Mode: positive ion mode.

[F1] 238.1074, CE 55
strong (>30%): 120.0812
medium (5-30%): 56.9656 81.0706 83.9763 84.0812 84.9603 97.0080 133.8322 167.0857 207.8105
Likely formula C12H15NO4 ([M+H]+, ion C12H16NO4+). Class: Carboxylic acids and derivatives. Observed at 239 s.
Peak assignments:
- 120.0812: C8H10N+
- 84.0812: C5H10N+
- 81.0706: C6H9+

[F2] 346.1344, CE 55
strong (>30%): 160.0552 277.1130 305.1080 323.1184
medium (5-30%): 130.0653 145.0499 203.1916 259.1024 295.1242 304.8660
Low-mass fragments fit 130.0653 C9H8N+. Observed at 240 s.

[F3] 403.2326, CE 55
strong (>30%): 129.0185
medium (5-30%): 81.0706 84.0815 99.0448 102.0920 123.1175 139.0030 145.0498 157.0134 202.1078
Low-mass fragments fit 123.1175 C9H15+, 102.0920 C5H12NO+, 99.0448 C5H7O2+, 84.0815 C5H10N+, 81.0706 C6H9+. Observed at 240 s.

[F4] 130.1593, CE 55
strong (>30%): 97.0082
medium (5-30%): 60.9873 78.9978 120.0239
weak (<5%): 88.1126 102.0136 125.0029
Best ion formula, uncertain: C8H20N+. Some main peaks are unassigned, so the spectrum may be mixed. The spectrum may be mixed. Observed at 240 s.

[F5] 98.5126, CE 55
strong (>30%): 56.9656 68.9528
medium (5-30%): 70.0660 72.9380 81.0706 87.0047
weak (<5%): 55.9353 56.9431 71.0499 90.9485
Unknown. The spectrum may be mixed. Observed at 240 s.

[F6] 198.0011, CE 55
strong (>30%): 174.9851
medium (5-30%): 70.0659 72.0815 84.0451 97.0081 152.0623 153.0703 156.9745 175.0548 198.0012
Probably not a sample metabolite as such: calcium adduct ion, CaC5H8N3OS+. Observed at 241 s.

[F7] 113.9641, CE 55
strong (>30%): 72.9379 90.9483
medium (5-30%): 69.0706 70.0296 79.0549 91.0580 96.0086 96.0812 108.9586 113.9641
Probably not a sample metabolite as such: iron adduct ion, FeC2H4NO+. The spectrum may be mixed. Observed at 241 s.

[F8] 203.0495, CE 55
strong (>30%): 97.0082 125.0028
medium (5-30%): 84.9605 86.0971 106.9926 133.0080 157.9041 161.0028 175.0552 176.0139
Neutral losses: CO to 175.0552, C3H6 to 161.0028, C6H6 to 125.0028. Observed at 241 s.

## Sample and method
Organism: Bacteroides fragilis
MS platform: Thermo Q-Exactive HF
Study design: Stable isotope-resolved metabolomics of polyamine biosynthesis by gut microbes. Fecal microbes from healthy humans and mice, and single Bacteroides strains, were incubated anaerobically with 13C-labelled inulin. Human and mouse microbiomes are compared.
Time: 24 h
Material: microbial cells
Method: Fmoc-derivatization-LC-HRMS
Treatment: 13C-labelled inulin tracer
Strain: ATCC 25285
Study: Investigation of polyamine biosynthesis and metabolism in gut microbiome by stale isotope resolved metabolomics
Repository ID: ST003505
